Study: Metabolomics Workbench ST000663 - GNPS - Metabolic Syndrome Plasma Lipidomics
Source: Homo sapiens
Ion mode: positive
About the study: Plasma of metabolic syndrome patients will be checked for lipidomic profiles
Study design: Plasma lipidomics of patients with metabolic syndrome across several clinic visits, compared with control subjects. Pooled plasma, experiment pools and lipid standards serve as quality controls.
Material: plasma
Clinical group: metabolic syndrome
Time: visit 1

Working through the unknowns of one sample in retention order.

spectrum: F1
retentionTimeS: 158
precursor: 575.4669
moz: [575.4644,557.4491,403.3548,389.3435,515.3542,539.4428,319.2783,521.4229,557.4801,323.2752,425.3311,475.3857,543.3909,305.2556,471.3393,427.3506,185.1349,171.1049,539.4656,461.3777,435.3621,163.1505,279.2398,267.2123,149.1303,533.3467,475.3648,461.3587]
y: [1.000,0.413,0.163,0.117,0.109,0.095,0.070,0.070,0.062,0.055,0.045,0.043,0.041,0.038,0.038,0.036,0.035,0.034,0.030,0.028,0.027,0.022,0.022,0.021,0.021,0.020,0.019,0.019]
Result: Tentative composition C36H63O5+.

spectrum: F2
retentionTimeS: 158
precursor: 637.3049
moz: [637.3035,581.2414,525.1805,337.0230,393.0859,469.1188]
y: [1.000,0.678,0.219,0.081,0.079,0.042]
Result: Tentative composition C33H51O8P2+. This ion alone may not settle the call. Confidence 0.75.
Peak formulas, by exact mass: 393.0859 C15H23O8P2+; 469.1188 C21H27O8P2+; 525.1805 C25H35O8P2+; 581.2414 C29H43O8P2+ (C4H8 lost); 637.3035 precursor

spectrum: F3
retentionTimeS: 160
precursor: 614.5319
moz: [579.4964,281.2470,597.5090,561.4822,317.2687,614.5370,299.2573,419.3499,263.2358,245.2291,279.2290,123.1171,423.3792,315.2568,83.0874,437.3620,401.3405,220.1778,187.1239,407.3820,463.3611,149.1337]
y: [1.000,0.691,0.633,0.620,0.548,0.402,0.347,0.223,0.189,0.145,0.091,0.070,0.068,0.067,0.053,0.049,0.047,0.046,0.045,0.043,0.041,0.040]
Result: C36H72NO6+; most likely C36H68O6 as [M+NH4]+. No structure assigned. Confidence 0.86.
Peak formulas, by exact mass: 123.1171 C9H15+; 149.1337 C11H17+; 263.2358 C18H31O+; 281.2470 C18H33O2+; 299.2573 C18H35O3+; 317.2687 C18H37O4+; 579.4964 C36H67O5+ (H2O + NH3 lost); 597.5090 C36H69O6+ (NH3 lost); 614.5370 precursor

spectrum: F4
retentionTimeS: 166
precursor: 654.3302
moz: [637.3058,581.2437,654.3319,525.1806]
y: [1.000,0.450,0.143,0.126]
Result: [M+NH4]+ of C33H50O8P2; best candidate, uncertain: CC(C)(C)c1ccc(OP2(=O)OCC3(CO2)COP(=O)(Oc2ccc(C(C)(C)C)cc2C(C)(C)C)OC3)c(C(C)(C)C)c1. Confidence 0.63.
Peak formulas, by exact mass: 525.1806 C25H35O8P2+; 581.2437 C29H43O8P2+ (C4H11N lost); 637.3058 C33H51O8P2+ (NH3 lost); 654.3319 precursor
Candidates for C33H50O8P2 [M+NH4]+, with the chance of each: 63% CC(C)(C)c1ccc(OP2(=O)OCC3(CO2)COP(=O)(Oc2ccc(C(C)(C)C)cc2C(C)(C)C)OC3)c(C(C)(C)C)c1; 37% not listed

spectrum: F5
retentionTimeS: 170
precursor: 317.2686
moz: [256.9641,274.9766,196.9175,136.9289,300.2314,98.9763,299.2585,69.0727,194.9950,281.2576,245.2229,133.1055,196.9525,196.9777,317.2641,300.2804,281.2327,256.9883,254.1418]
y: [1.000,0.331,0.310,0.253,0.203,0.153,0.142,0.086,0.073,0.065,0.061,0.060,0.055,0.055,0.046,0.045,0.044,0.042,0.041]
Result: Tentative composition C18H37O4+. Much of the strong signal is not assigned to this ion.

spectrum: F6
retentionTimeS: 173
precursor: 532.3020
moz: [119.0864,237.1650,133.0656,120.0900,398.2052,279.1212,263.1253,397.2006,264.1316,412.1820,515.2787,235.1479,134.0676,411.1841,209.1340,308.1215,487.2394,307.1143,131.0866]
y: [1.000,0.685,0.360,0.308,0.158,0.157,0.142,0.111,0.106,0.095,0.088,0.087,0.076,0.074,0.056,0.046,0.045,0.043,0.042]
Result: Fragments with one fitting formula: 119.0864 C9H11+.

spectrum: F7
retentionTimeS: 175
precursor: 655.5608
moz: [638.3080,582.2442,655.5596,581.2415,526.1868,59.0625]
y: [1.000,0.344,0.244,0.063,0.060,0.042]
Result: Ion formula C38H75N2O6+; adduct and structure open. This ion alone may not settle the call. Much of the strong signal is not assigned to this ion.

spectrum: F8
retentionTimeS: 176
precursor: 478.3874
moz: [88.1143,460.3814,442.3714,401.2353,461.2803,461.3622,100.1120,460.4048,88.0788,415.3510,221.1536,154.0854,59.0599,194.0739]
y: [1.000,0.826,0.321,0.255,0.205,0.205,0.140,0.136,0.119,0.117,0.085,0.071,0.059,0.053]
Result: Ion formula C29H52NO4+; adduct and structure open.

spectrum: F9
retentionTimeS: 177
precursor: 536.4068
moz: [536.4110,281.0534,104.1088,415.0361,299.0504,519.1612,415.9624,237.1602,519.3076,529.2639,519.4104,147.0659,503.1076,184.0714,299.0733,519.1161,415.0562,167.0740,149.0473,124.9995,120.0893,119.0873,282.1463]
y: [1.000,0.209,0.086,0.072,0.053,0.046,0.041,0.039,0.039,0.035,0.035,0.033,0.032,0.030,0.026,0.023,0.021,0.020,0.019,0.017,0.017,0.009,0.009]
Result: Tentative composition C28H59NO6P+.

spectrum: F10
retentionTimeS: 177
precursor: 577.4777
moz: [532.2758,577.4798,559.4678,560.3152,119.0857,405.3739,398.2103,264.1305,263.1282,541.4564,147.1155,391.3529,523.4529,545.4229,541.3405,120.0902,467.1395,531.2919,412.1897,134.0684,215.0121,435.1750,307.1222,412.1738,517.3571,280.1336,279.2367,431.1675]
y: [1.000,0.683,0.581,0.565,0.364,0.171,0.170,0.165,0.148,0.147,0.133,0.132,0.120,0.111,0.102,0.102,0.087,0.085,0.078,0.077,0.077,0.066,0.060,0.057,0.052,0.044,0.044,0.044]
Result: Tentative composition C36H65O5+. This scan alone may not settle the call.

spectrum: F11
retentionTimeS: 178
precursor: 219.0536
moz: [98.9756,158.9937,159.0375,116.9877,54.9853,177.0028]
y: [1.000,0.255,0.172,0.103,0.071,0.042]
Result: Reads as metal adduct ion. Confidence 0.60.

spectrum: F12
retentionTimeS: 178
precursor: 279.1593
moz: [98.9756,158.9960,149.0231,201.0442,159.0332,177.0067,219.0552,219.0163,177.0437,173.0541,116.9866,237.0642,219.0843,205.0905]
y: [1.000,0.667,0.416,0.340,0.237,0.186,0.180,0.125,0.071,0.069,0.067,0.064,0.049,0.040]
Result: Likely calcium adduct ion: CaC10H27N2O4+. Confidence 0.73.

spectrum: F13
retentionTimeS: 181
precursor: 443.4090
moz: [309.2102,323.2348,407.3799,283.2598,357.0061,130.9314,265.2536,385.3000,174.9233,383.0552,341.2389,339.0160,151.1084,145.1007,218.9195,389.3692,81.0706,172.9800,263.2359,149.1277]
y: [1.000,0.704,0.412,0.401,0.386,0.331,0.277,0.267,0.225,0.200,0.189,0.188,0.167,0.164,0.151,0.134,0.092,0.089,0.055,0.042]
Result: Tentative composition C27H55O4+. This scan alone may not settle the call. Much of the strong signal is not assigned to this ion.

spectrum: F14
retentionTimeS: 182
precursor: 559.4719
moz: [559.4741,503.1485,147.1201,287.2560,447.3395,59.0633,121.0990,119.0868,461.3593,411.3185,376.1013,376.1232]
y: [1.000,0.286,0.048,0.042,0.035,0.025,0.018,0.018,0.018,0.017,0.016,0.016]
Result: Tentative composition C36H63O4+. This scan alone may not settle the call.

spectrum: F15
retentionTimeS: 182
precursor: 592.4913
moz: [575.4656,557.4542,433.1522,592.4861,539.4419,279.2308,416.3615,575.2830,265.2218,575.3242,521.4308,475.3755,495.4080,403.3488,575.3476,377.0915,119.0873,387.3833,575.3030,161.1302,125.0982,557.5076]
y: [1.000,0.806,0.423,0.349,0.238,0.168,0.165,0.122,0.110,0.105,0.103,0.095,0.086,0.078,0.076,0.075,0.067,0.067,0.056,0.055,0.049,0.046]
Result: Tentative composition C36H66NO5+. This scan alone may not settle the call. Confidence 0.78.
Peak formulas, by exact mass: 279.2308 C18H31O2+; 387.3833 C24H51O3+; 557.4542 C36H61O4+ (H2O + NH3 lost); 575.4656 C36H63O5+ (NH3 lost)

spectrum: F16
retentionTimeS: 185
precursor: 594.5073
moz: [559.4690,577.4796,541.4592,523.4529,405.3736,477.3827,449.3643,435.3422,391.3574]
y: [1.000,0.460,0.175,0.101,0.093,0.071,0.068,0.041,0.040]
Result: Tentative composition C36H68NO5+. This ion alone may not settle the call.

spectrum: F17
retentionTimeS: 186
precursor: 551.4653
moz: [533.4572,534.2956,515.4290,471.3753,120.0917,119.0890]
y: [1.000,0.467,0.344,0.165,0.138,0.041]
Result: Tentative composition C34H63O5+. This scan alone may not settle the call.

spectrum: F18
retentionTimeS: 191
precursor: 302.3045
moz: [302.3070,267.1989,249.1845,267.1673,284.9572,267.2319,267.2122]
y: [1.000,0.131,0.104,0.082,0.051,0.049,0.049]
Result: Tentative composition C18H40NO2+.

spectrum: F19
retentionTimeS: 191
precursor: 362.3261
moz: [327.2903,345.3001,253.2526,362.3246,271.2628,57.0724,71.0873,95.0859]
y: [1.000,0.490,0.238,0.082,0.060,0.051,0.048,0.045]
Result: Likely the lipid MG 17:0 (C20H40O4, [M+NH4]+). Confidence 0.83.
Peak formulas, by exact mass: 95.0859 C7H11+; 253.2526 C17H33O+; 271.2628 C17H35O2+ (C3H9NO2 lost); 327.2903 C20H39O3+ (H2O + NH3 lost); 345.3001 C20H41O4+ (NH3 lost); 362.3246 precursor
